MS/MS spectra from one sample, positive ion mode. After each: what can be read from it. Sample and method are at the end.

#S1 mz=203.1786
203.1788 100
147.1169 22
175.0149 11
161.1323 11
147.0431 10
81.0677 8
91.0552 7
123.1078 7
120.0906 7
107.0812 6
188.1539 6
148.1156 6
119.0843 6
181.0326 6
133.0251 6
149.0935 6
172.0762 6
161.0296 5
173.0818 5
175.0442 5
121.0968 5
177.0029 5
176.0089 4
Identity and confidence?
Best ion formula, uncertain: C15H23+. RT = 145 s

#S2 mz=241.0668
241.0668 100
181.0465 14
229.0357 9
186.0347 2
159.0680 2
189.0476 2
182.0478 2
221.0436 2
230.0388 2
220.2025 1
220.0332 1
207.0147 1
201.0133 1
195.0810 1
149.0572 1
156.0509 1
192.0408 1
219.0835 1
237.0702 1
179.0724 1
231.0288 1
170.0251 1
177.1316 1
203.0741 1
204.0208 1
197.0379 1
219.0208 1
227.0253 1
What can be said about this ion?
Composition C9H14NaO6+; not identified further. This scan alone may not settle the call. RT = 147 s

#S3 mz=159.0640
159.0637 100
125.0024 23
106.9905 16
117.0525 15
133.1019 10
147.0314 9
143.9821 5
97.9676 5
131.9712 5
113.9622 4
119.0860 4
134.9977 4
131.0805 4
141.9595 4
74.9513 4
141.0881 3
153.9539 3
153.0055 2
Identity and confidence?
Composition C7H11O4+; not identified further. This scan alone may not settle the call. RT = 147 s

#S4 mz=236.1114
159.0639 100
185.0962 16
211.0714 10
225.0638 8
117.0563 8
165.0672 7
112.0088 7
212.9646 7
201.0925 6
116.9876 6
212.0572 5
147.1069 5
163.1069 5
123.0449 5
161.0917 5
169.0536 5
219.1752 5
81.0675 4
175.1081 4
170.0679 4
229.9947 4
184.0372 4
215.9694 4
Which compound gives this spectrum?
Likely triacetin, CC(=O)OCC(COC(C)=O)OC(C)=O (C9H14O6, [M+NH4]+). This scan alone may not settle the call. Estimated probability 0.76. RT = 147 s.
Possible structures for C9H14O6 [M+NH4]+ (probability): triacetin, CC(=O)OCC(COC(C)=O)OC(C)=O 76%; [2-acetyloxy-2-(2-oxopropoxy)ethyl] acetate, CC(=O)COC(COC(C)=O)OC(C)=O 3%; 1,1-diacetyloxypropan-2-yl acetate, CC(=O)OC(C)C(OC(C)=O)OC(C)=O 3%; something else 18%
Peak assignments: 159.0639 C7H11O4+ loss of C2H7NO2

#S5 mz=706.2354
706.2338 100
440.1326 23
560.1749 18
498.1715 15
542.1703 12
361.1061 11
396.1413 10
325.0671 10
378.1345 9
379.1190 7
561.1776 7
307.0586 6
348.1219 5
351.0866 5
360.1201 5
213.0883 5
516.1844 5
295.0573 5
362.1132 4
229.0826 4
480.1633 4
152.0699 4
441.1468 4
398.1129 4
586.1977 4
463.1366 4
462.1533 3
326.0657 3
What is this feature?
Losses from the precursor: C6H10O4 to 560.1749. Candidate ion formulas, none certain: C33H40NO16+ 0.30. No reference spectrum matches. RT = 147 s

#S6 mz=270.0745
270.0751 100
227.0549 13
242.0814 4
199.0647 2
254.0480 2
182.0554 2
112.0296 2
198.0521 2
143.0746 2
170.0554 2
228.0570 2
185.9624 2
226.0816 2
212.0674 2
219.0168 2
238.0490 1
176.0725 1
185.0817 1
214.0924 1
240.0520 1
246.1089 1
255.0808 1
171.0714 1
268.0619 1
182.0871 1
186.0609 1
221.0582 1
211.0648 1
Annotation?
Best ion formula, uncertain: C15H12NO4+. This scan alone may not settle the call. RT = 148 s

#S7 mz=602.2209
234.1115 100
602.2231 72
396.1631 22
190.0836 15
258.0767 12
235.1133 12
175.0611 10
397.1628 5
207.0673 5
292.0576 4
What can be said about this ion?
Best ion formula, uncertain: C30H36NO12+. Estimated probability 0.65. RT = 149 s.
Peak assignments: 190.0836 C11H12NO2+; 234.1115 C13H16NO3+; 292.0576 C17H10NO4+; 396.1631 C19H26NO8+; 397.1628 C23H25O6+; 602.2231 C30H36NO12+ (precursor)

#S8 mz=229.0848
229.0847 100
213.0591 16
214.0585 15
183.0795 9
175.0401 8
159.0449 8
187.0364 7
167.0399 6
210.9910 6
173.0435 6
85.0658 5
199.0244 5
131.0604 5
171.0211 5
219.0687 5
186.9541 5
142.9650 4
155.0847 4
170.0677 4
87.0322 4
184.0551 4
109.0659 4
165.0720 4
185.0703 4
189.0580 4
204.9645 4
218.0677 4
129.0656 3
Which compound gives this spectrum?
Best ion formula, uncertain: C14H13O3+. RT = 150 s

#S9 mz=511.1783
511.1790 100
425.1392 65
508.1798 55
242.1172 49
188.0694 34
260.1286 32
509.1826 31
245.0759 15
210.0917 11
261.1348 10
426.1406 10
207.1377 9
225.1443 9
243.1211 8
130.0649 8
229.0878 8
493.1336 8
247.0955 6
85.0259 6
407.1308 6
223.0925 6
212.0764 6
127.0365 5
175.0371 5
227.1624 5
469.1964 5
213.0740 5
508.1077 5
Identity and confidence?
Fragments with one fitting formula: 130.0649 C9H8N+. No confident formula. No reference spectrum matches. RT = 151 s

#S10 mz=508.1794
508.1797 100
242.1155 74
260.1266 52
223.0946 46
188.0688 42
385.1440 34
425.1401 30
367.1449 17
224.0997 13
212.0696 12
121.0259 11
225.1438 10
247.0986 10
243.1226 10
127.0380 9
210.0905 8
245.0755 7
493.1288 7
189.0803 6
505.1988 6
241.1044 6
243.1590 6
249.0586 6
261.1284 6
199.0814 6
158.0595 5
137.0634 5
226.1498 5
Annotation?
Best ion formula, uncertain: C24H30NO11+. This scan alone may not settle the call. Estimated probability 0.77. RT = 152 s.
Peak assignments: 121.0259 C7H5O2+; 127.0380 C6H7O3+; 158.0595 C10H8NO+; 188.0688 C11H10NO2+; 210.0905 C14H12NO+; 212.0696 C13H10NO2+; 223.0946 C12H15O4+; 241.1044 C12H17O5+; 242.1155 C15H16NO2+; 249.0586 C9H13O8+; 260.1266 C15H18NO3+; 385.1440 C18H25O9+; 425.1401 C20H25O10+ loss of C4H5NO; 508.1797 C24H30NO11+ (precursor)

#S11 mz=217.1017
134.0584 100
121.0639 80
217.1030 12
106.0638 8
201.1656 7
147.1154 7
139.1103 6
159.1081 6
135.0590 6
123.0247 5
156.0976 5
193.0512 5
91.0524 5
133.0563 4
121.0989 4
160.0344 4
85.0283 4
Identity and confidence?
Candidate ion formulas, none certain: C9H17N2O2S+ 0.16. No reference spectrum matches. RT = 152 s

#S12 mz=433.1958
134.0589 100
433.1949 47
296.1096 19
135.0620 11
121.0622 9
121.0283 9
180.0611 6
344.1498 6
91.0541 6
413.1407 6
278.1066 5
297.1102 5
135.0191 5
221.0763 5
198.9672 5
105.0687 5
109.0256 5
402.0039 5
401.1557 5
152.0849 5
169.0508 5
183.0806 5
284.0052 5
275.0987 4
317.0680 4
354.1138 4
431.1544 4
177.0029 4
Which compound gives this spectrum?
C22H29N2O7+; most likely C22H28N2O7 as [M+H]+. No structure assigned. This scan alone may not settle the call. Estimated probability 0.91. RT = 152 s.
Possible structures for C22H28N2O7 [M+H]+ (probability): CNc1ccccc1C(=O)OCC1OC(Oc2ccc(CCN)cc2)C(O)C(O)C1O (in silico) 17%; something else 83%
Peak assignments: 91.0541 C7H7+; 105.0687 C8H9+; 121.0283 C7H5O2+; 134.0589 C8H8NO+; 177.0029 C5H5O7+; 221.0763 C7H13N2O6+; 275.0987 C14H15N2O4+; 296.1096 C14H18NO6+; 433.1949 C22H29N2O7+ (precursor)

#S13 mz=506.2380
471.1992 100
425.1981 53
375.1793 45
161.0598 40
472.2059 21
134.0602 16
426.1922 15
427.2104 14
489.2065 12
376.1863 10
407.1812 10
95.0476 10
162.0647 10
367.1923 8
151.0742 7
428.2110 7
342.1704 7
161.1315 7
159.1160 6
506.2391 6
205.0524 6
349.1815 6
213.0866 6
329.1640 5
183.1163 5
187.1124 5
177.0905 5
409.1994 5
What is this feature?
Best ion formula, uncertain: C26H36NO9+. This scan alone may not settle the call. Estimated probability 0.80. RT = 155 s.
Peak assignments: 95.0476 C6H7O+; 151.0742 C9H11O2+; 159.1160 C12H15+; 161.1315 C12H17+; 177.0905 C11H13O2+; 183.1163 C14H15+; 342.1704 C13H28NO9+; 349.1815 C16H29O8+; 367.1923 C16H31O9+; 376.1863 C24H26NO3+; 407.1812 C25H27O5+ loss of CH9NO4; 409.1994 C25H29O5+ loss of CH7NO4; 427.2104 C25H31O6+ loss of CH5NO3; 471.1992 C26H31O8+ loss of H2O + NH3; 489.2065 C26H33O9+ loss of NH3; 506.2391 C26H36NO9+ (precursor)

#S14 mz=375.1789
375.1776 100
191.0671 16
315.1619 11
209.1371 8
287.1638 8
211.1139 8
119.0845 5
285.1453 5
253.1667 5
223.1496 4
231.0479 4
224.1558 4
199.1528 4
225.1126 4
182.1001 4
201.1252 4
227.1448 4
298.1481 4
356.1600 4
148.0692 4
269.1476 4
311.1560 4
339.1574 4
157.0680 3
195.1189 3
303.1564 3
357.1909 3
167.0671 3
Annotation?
Best ion formula, uncertain: C21H27O6+. This scan alone may not settle the call. RT = 155 s

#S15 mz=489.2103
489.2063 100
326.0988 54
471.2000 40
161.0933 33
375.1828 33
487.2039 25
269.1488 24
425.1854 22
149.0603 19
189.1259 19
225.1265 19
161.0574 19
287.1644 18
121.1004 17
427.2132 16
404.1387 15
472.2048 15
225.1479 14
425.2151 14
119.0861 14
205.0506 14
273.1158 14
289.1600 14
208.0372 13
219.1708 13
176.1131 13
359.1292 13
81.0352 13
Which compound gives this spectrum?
Best ion formula, uncertain: C26H33O9+. Estimated probability 0.58. RT = 155 s.
Peak assignments: 121.1004 C9H13+; 161.0574 C10H9O2+; 161.0933 C11H13O+; 189.1259 C13H17O+; 219.1708 C15H23O+; 225.1265 C16H17O+; 225.1479 C13H21O3+; 273.1158 C9H21O9+; 289.1600 C14H25O6+; 359.1292 C16H23O9+; 471.2000 C26H31O8+ loss of H2O

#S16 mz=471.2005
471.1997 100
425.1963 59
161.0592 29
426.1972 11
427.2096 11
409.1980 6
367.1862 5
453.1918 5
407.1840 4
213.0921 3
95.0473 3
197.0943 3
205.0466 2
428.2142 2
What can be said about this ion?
Composition C26H31O8+; not identified further. RT = 155 s

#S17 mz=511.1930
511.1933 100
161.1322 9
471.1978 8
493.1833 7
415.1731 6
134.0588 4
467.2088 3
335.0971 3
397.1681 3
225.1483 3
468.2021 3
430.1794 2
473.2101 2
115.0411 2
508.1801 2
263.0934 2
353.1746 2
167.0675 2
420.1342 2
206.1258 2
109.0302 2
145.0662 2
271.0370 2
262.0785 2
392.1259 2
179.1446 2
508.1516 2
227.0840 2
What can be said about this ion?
Best ion formula, uncertain: C26H32NaO9+. This scan alone may not settle the call. Estimated probability 0.78. RT = 156 s.
Possible structures for C26H32O9 [M+Na]+ (probability): CC1(C)OC(=O)CC(O)C2(C)C1CC(=O)C1(C)C2C(O)CC2(C)C(c3ccoc3)OC(=O)C3OC321 6%; Ichangin, CC(C)(O)C1CC(=O)C2(C)C(CCC3(C)C(c4ccoc4)OC(=O)C4OC432)C12COC(=O)CC2O 3%; CCCCCc1c(Oc2cc(OC)cc3c2C(=O)OC3(CCCC)OC)c(O)cc(O)c1C(=O)O 3%; something else 88%
Peak assignments: 161.1322 C12H17+; 225.1483 C13H21O3+; 227.0840 C18H11+; 415.1731 C23H27O7+ loss of C3H5NaO2; 493.1833 C26H30NaO8+ loss of H2O; 511.1933 C26H32NaO9+ (precursor)

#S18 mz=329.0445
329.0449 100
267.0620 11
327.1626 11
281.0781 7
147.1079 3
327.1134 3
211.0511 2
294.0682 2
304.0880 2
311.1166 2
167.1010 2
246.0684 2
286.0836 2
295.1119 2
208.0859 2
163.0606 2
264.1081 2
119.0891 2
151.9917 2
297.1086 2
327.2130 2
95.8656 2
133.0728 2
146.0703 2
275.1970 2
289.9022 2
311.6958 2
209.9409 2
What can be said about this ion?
Composition C15H14NaO5S+; not identified further. This ion alone may not settle the call. RT = 157 s

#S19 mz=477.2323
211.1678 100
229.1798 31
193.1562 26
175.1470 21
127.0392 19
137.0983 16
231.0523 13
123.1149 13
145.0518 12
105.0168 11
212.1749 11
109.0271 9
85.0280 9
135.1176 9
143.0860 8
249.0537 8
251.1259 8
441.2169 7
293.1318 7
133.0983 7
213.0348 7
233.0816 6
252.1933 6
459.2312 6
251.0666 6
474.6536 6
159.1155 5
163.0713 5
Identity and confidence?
Best ion formula, uncertain: C22H37O11+. Estimated probability 0.84. RT = 157 s.
Peak assignments: 85.0280 C4H5O2+; 105.0168 C3H5O4+; 109.0271 C6H5O2+; 123.1149 C9H15+; 127.0392 C6H7O3+; 159.1155 C12H15+; 175.1470 C13H19+; 193.1562 C13H21O+; 211.1678 C13H23O2+; 229.1798 C13H25O3+; 249.0537 C16H9O3+; 251.0666 C16H11O3+; 251.1259 C14H19O4+

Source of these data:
Organism or sample type: Citrus sinensis
MS platform: maXis 4G
Preparation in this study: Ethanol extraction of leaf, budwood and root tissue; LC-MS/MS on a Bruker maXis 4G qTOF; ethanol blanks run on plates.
Disease rating: 2.5
Material: Leaf
Health: Survivor
Strain: Parson Brown scion
Extract: ethanol
Setting: orchard grove
Genotype: rootstock Sour Orange
Project: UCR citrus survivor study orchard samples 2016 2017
